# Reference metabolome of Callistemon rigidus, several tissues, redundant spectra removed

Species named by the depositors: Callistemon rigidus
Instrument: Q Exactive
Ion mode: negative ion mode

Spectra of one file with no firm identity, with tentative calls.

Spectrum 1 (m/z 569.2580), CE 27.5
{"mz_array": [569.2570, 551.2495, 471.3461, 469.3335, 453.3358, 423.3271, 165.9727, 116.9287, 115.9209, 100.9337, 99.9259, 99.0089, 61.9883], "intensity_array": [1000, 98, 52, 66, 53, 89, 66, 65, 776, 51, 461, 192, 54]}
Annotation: Neutral losses: H2O to 551.2495. Low-mass fragments fit 99.0089 C4H3O3-. No confident formula. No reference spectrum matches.

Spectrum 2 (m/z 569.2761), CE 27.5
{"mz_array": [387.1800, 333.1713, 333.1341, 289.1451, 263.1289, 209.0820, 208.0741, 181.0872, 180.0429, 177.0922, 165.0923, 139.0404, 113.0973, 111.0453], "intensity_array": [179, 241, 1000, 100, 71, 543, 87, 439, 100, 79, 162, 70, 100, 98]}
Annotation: Tentative formulas, best first: C32H41O9- (91% of fragment height). Top candidate: [M-H]- of C32H42O9. If C32H41O9-: main product ions: 333.1713 C19H25O5-, 333.1341 C18H21O6-, 289.1451 C17H21O4-, 263.1289 C15H19O4-, 209.0820 C11H13O4-, 181.0872 C10H13O3-, 177.0922 C11H13O2-, 165.0923 C10H13O2-, 139.0404 C7H7O3-, 113.0973 C7H13O-, 111.0453 C6H7O2-. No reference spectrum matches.

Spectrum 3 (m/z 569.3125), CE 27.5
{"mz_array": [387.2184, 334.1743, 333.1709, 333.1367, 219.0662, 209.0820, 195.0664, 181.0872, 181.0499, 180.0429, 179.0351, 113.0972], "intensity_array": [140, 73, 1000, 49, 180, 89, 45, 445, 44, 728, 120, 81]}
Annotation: Best ion formula, uncertain: C33H45O8-. Confidence 0.63.
Annotated peaks: 387.2184: C23H31O5- (C10H14O3 lost); 333.1709: C19H25O5-; 219.0662: C12H11O4-; 209.0820: C11H13O4-; 195.0664: C10H11O4-; 181.0872: C10H13O3-; 181.0499: C9H9O4-; 180.0429: C9H8O4-•; 179.0351: C9H7O4-; 113.0972: C7H13O-

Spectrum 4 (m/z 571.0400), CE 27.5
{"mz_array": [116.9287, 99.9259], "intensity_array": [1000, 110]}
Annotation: Reads as inorganic or metal-containing ion. Confidence 0.80.

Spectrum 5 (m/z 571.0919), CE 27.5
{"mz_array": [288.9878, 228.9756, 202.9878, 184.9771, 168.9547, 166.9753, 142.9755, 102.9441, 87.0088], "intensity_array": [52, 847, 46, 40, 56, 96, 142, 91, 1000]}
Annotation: Reads as inorganic or metal-containing ion. Confidence 0.80.

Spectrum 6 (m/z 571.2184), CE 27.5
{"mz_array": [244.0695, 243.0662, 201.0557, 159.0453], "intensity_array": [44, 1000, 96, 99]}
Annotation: Best ion formula, uncertain: C30H35O11-. Confidence 0.81.
Annotated peaks: 243.0662: C14H11O4-; 201.0557: C12H9O3-; 159.0453: C10H7O2-

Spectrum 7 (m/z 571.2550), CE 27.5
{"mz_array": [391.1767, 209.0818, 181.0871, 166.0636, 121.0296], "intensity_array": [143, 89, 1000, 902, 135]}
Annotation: Best ion formula, uncertain: C31H39O10-. Confidence 0.73.
Annotated peaks: 391.1767: C21H27O7- (C10H12O3 lost); 209.0818: C11H13O4-; 181.0871: C10H13O3-; 166.0636: C9H10O3-•; 121.0296: C7H5O2-

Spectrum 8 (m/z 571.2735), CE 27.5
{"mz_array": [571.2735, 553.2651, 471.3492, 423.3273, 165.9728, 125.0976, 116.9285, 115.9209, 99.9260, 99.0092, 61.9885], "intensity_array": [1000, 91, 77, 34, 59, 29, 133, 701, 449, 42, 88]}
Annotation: Neutral losses: H2O to 553.2651. Low-mass fragments fit 99.0092 C4H3O3-. No confident formula. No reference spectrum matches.

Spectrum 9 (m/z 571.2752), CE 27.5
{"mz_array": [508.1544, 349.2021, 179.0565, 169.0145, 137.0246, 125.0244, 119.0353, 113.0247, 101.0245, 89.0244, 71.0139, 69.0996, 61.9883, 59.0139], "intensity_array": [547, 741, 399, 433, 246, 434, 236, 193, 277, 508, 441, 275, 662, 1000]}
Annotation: Best ion formula, uncertain: C28H43O12-. Confidence 0.81.
Annotated peaks: 349.2021: C20H29O5-; 179.0565: C6H11O6-; 169.0145: C7H5O5-; 137.0246: C7H5O3-; 125.0244: C6H5O3-; 119.0353: C4H7O4-; 113.0247: C5H5O3-; 101.0245: C4H5O3-; 89.0244: C3H5O3-; 71.0139: C3H3O2-; 59.0139: C2H3O2-

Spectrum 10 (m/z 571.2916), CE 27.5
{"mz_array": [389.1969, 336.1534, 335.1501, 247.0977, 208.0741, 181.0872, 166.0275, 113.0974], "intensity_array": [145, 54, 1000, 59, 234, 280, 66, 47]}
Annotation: Best ion formula, uncertain: C32H43O9-. Confidence 0.51.
Annotated peaks: 389.1969: C22H29O6- (C10H14O3 lost); 335.1501: C18H23O6-; 247.0977: C14H15O4-; 208.0741: C11H12O4-•; 181.0872: C10H13O3-; 113.0974: C7H13O-

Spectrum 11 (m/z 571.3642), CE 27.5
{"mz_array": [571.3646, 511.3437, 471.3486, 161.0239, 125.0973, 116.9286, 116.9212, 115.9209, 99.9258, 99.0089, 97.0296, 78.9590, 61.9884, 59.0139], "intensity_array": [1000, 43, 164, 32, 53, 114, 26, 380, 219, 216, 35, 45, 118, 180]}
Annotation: Best ion formula, uncertain: C34H51O7-.

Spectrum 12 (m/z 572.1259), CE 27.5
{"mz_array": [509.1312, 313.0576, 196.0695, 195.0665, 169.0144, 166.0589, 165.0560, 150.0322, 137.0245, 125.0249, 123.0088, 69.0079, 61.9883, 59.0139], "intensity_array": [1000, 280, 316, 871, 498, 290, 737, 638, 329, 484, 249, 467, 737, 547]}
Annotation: Low-mass fragments fit 125.0249 C6H5O3-, 59.0139 C2H3O2-. No confident formula. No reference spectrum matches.

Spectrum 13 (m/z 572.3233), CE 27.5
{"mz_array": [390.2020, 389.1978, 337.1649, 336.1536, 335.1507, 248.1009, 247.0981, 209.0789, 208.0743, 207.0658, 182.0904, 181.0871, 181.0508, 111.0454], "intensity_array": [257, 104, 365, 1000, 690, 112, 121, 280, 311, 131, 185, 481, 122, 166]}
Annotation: Low-mass fragments fit 111.0454 C6H7O2-. No confident formula. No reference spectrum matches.

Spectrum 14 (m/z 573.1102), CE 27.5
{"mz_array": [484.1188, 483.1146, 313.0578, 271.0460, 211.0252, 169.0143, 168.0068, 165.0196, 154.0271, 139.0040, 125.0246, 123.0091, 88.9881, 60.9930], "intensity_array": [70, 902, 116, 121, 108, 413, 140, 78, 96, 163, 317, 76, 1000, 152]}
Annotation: Tentative formulas, best first: C23H25O17- (97% of fragment height). Top candidate: [M-H]- of C23H26O17. If C23H25O17-: assigned ions: 483.1146 C21H23O13-, 313.0578 C13H13O9-, 271.0460 C11H11O8-, 211.0252 C9H7O6-, 169.0143 C7H5O5-, 165.0196 C8H5O4-, 125.0246 C6H5O3-, 88.9881 C2HO4-, 60.9930 CHO3-. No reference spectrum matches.

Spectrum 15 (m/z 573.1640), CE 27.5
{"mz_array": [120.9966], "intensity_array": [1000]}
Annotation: Likely formula C25H34O13S ([M-H]-, ion C25H33O13S-). Confidence 0.79.
Structure candidates for C25H34O13S [M-H]-, most likely first: CC1CCCC(SCC(O)C(=O)O)CC(=O)c2c(cc(O)cc2OC2OC(CO)C(O)C(O)C2O)CC(=O)O1 (in silico) (0.07); CC1CCCC(SCC(O)C(=O)O)CC(=O)c2c(O)cc(OC3OC(CO)C(O)C(O)C3O)cc2CC(=O)O1 (in silico) (0.05); other (0.88)
Annotated peaks: 120.9966: C3H5O3S-
